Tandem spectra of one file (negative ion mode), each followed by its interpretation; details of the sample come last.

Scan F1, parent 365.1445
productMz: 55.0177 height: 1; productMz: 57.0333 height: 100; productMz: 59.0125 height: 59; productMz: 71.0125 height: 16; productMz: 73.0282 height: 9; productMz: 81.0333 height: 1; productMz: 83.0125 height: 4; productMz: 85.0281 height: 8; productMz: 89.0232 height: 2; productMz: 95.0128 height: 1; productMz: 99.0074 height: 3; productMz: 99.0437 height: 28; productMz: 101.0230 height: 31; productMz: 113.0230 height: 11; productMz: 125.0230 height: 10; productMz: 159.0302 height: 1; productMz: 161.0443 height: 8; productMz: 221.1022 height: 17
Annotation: Composition C15H25O10-; not identified further.

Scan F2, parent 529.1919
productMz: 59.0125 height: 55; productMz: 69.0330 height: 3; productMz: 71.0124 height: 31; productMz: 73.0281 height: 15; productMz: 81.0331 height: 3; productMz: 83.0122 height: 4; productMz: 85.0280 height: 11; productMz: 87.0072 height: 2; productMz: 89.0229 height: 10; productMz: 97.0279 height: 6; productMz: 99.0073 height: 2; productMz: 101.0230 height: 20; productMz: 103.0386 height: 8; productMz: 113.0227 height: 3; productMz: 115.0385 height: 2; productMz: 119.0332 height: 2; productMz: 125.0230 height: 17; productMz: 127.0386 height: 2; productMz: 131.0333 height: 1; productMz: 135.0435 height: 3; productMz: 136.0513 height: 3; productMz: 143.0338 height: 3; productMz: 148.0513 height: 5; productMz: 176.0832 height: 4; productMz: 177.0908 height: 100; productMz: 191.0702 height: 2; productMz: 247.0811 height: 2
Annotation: Best ion formula, uncertain: C24H33O13-.

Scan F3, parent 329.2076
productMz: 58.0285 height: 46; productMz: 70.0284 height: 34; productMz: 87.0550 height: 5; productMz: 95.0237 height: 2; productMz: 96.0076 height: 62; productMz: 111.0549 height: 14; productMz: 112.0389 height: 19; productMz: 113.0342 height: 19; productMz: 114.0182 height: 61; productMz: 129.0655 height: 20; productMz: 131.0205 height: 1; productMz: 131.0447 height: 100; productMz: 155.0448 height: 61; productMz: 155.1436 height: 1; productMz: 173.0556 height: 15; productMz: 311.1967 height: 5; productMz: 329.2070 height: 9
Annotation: C16H29N2O5-; most likely C16H30N2O5 as [M-H]-. No structure assigned.

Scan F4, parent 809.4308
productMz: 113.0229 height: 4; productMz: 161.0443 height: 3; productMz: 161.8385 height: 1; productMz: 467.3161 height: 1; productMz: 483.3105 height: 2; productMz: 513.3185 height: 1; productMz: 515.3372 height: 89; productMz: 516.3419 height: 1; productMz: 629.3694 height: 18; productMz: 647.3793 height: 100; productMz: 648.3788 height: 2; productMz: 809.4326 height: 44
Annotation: C42H65O15-; most likely C42H66O15 as [M-H]-. No structure assigned. Class: Prenol lipids. Estimated probability 0.70.
Annotated peaks: 515.3372 C31H47O6-; 629.3694 C36H53O9-; 647.3793 C36H55O10-; 809.4326 precursor
Possible structures for C42H66O15 [M-H]- (probability): 17% Esculentoside C, COC(=O)C1(C)CCC2(C(=O)O)CCC3(C)C(=CCC4C5(C)CCC(OC6OCC(OC7OC(CO)C(O)C(O)C7O)C(O)C6O)C(C)(CO)C5CCC43C)C2C1; 83% something else

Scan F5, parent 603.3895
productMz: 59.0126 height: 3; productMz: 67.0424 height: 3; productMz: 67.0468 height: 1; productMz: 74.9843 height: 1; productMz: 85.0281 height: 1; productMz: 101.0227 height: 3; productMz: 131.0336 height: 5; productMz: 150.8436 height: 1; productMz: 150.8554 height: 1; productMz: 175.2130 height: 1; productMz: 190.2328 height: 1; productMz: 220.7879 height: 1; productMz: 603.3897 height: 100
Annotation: Best ion formula, uncertain: C35H55O8-.

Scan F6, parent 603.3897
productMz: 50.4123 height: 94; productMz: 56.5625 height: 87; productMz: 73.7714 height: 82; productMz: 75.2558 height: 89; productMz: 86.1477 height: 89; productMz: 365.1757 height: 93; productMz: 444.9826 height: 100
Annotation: Best ion formula, uncertain: C35H55O8-. A better scan would help confirm this. Some main peaks are unassigned, so the spectrum may be mixed.

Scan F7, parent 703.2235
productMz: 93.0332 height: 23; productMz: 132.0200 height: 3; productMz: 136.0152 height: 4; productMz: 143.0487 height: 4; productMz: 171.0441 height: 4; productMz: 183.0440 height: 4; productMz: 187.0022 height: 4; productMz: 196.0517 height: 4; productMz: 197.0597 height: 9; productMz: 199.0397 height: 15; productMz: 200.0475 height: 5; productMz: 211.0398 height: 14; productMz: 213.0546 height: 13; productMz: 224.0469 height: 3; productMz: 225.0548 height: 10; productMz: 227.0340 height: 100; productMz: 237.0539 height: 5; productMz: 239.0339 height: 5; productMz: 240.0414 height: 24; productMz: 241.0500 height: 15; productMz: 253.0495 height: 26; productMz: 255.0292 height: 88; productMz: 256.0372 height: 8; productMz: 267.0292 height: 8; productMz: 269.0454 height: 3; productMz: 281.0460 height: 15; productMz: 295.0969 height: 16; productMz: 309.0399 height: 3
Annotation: Composition C34H39O16-; not identified further. A better scan would help confirm this.

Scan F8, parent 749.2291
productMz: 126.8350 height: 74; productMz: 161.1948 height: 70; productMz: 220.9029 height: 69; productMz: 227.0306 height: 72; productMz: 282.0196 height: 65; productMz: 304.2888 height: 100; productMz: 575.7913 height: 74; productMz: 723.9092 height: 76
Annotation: Composition C35H41O18-; not identified further. Another ion of the same compound would help confirm this. Some main peaks are unassigned, so the spectrum may be mixed.
